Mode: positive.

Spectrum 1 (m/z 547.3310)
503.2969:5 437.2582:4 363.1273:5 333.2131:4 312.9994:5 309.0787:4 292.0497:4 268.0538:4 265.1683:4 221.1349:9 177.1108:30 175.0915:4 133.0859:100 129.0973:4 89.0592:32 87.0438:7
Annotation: Tentatively dodecaethylene glycol, OCCOCCOCCOCCOCCOCCOCCOCCOCCOCCOCCOCCO (C24H50O13, [M+H]+). Likely class: Organooxygen compounds. (p = 0.68). Observed at 196 s.
Peak assignments: 87.0438 = C4H7O2+; 89.0592 = C4H9O2+; 133.0859 = C6H13O3+; 177.1108 = C8H17O4+
Ranked candidates for C24H50O13 [M+H]+: dodecaethylene glycol, OCCOCCOCCOCCOCCOCCOCCOCCOCCOCCOCCOCCO: 68%; other: 32%

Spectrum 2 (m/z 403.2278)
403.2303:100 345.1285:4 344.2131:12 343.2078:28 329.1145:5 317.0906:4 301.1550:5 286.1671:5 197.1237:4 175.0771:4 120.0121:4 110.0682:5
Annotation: C18H36NaO8+; most likely C18H36O8 as [M+Na]+. No structure assigned. This scan alone may not settle the call. (p = 0.90). Observed at 253 s.
Peak assignments: 343.2078 = C16H32NaO6+ loss of C2H4O2; 403.2303 = precursor

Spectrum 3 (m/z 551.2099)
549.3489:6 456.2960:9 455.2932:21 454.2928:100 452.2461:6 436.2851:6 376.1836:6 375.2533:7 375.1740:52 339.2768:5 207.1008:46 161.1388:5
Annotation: Tentative composition C25H36NaO12+. This scan alone may not settle the call. Some main peaks are unassigned, so the spectrum may be mixed. Observed at 258 s.

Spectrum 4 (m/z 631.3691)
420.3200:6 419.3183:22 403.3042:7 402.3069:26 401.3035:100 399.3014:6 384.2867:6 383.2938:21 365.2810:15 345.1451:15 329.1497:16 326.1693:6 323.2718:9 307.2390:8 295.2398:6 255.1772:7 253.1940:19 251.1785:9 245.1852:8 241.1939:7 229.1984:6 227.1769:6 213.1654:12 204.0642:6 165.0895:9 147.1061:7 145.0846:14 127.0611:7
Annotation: Tentative composition C32H55O12+. (p = 0.61). Observed at 264 s.
Peak assignments: 145.0846 = C7H13O3+; 165.0895 = C10H13O2+; 227.1769 = C17H23+; 241.1939 = C18H25+; 251.1785 = C19H23+; 253.1940 = C19H25+; 295.2398 = C22H31+; 307.2390 = C23H31+; 323.2718 = C24H35+; 329.1497 = C23H21O2+; 345.1451 = C23H21O3+; 401.3035 = C26H41O3+; 403.3042 = C22H43O6+

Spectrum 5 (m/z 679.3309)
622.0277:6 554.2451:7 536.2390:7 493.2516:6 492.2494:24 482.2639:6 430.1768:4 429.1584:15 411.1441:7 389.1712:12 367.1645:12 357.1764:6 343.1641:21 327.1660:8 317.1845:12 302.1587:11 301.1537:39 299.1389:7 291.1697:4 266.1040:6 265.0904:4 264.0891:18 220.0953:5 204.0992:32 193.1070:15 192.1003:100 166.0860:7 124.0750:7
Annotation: Tentative composition C34H48N4NaO9+. Another ion of the same compound would help confirm this. (p = 0.62). Observed at 268 s.
Peak assignments: 124.0750 = C7H10NO+; 166.0860 = C9H12NO2+

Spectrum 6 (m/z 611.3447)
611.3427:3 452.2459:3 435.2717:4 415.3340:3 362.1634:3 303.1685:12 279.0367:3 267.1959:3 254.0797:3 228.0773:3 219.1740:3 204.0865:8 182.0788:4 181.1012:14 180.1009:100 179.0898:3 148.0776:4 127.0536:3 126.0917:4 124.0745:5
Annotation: C33H47N4O7+; most likely C33H46N4O7 as [M+H]+. No structure assigned. Likely class: Tetrapyrroles and derivatives. (p = 0.82). Observed at 276 s.
Peak assignments: 124.0745 = C7H10NO+; 180.1009 = C10H14NO2+; 181.1012 = C14H13+; 204.0865 = C8H14NO5+; 303.1685 = C17H23N2O3+; 611.3427 = precursor

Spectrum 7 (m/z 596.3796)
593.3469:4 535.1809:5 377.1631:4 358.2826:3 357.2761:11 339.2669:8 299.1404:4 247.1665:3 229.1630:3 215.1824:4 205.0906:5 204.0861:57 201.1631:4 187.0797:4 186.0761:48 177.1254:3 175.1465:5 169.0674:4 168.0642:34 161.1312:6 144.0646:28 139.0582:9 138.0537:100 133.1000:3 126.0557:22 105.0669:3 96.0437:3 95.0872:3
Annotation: [M+H]+ of C32H53NO9; a weak lead is CC(=O)NC1C(OC2CC3C4CCC(C(C)CCC(=O)O)C4(C)CCC3C3(C)CCC(O)CC23)OC(CO)C(O)C1O or something close to it. Likely class: Steroids and steroid derivatives. (p = 0.52). Observed at 280 s.
Peak assignments: 126.0557 = C6H8NO2+; 138.0537 = C7H8NO2+; 144.0646 = C6H10NO3+; 161.1312 = C12H17+; 168.0642 = C8H10NO3+; 175.1465 = C13H19+; 186.0761 = C8H12NO4+; 204.0861 = C8H14NO5+; 299.1404 = C22H19O+; 339.2669 = C24H35O+; 357.2761 = C24H37O2+
Ranked candidates for C32H53NO9 [M+H]+: CC(=O)NC1C(OC2CC3C4CCC(C(C)CCC(=O)O)C4(C)CCC3C3(C)CCC(O)CC23)OC(CO)C(O)C1O: 11%; CC(=O)NC1C(OC2CCC3(C)C(C2)CC(O)C2C3CCC3(C)C(C(C)CCC(=O)O)CCC23)OC(CO)C(O)C1O: 8%; CC(=O)NC1C(OC2CC3CC(O)CCC3(C)C3CCC4(C)C(C(C)CCC(=O)O)CCC4C23)OC(CO)C(O)C1O: 5%; CC(=O)NC1C(OC2CCC3(C)C(CCC4C3CC(O)C3(C)C(C(C)CCC(=O)O)CCC43)C2)OC(CO)C(O)C1O: 5%; CC(=O)NC1C(OC2CCC3(C)C(C2)C(O)CC2C4CCC(C(C)CCC(=O)O)C4(C)CCC23)OC(CO)C(O)C1O: 4%; other: 67%

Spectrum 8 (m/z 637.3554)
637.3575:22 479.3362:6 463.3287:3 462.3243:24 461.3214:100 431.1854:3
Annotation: Tentative composition C32H54NaO11+. This scan alone may not settle the call. (p = 0.79). Observed at 284 s.
Peak assignments: 461.3214 = C26H46NaO5+; 637.3575 = precursor

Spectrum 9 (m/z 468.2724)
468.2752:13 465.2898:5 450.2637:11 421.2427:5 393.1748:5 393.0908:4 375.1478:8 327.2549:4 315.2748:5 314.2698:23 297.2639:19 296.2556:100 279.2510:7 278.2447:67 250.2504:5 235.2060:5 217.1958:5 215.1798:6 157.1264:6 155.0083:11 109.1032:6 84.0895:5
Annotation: Tentative composition C23H43KNO6+. Another ion of the same compound would help confirm this. (p = 0.55). Observed at 308 s.
Peak assignments: 155.0083 = C5H8KO3+; 215.1798 = C16H23+; 217.1958 = C16H25+; 235.2060 = C16H27O+; 250.2504 = C17H32N+; 278.2447 = C18H32NO+; 296.2556 = C18H34NO2+; 314.2698 = C18H36NO3+; 450.2637 = C23H41KNO5+ loss of H2O; 468.2752 = precursor

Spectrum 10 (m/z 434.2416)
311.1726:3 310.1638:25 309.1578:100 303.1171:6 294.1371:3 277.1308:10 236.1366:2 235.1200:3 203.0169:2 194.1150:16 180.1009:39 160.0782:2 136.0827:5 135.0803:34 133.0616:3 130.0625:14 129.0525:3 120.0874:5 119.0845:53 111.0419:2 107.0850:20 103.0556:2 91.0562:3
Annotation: Low-mass fragments fit 107.0850 C8H11+. Ranked ion formulas (unconfirmed): C26H32N3O3+ (92% of fragment height). Observed at 343 s.

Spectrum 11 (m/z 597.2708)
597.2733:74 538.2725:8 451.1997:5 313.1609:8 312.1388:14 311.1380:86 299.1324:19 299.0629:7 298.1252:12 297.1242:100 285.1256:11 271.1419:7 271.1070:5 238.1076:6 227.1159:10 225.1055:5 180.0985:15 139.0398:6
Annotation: C34H37N4O6+; most likely C34H36N4O6 as [M+H]+. No structure assigned. (p = 0.87). Observed at 345 s.
Peak assignments: 139.0398 = C7H7O3+; 225.1055 = C7H17N2O6+; 227.1159 = C14H15N2O+; 238.1076 = C12H16NO4+; 271.1070 = C15H15N2O3+; 271.1419 = C16H19N2O2+; 285.1256 = C21H17O+; 299.0629 = C15H11N2O5+; 299.1324 = C12H19N4O5+; 311.1380 = C18H19N2O3+; 313.1609 = C16H25O6+; 538.2725 = C33H36N3O4+ loss of CHNO2; 597.2733 = precursor
Ranked candidates for C34H36N4O6 [M+H]+: C=CC1=C(C)C(C=c2[nH]c(=Cc3[nH]c(C=C4NC(=O)C(C)=C4C=C)c(C)c3CCC(=O)O)c(CCC(=O)OC)c2C)=NC1=O (in silico): 5%; C=CC1=C(C)C(C=c2[nH]c(=Cc3[nH]c(C=C4NC(=O)C(C)=C4C=C)c(C)c3CCC(=O)OC)c(CCC(=O)O)c2C)=NC1=O (in silico): 5%; other: 90%

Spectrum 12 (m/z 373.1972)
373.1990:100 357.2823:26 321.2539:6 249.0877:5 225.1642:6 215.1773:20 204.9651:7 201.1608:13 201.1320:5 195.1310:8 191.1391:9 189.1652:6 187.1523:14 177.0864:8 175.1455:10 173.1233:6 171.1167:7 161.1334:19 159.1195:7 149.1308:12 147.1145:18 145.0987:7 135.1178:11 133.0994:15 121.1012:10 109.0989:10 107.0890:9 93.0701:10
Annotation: Tentative composition C20H30NaO5+. (p = 0.52). Observed at 357 s.
Peak assignments: 93.0701 = C7H9+; 121.1012 = C9H13+; 171.1167 = C13H15+; 177.0864 = C9H14NaO2+; 191.1391 = C11H20NaO+; 225.1642 = C17H21+; 373.1990 = precursor

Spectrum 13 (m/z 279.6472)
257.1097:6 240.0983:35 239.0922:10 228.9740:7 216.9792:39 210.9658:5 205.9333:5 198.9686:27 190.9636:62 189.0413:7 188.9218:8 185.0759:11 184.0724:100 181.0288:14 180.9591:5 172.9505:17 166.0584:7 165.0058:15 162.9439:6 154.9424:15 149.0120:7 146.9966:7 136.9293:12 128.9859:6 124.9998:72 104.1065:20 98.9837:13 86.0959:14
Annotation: Not annotated. Observed at 374 s.

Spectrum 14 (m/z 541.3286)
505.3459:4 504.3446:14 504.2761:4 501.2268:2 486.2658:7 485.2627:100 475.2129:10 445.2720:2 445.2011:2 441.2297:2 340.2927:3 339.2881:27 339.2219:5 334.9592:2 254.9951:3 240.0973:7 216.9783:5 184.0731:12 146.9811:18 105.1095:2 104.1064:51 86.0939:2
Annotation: Losses from the precursor: C4H8 to 485.2627. Low-mass fragments fit 104.1064 C5H14NO+. Often a marker: 104.1064 (choline); isomers are possible. Observed at 403 s.

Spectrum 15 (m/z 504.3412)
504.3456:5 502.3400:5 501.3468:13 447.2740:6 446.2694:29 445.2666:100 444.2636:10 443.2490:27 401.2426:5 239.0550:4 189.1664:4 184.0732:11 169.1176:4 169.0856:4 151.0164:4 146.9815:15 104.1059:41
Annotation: A weak lead: LPC O-16:0, C24H52NO6P, [M+Na]+. (p = 0.61). Observed at 407 s.
Peak assignments: 104.1059 = C5H14NO+; 146.9815 = C2H5NaO4P+; 401.2426 = C19H39NaO5P+; 445.2666 = C21H43NaO6P+ loss of C3H9N

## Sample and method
Sample origin: Homo sapiens
Acquired on: maXis
Sample metadata: material: plasma
Study: S aureus infection biomarkers
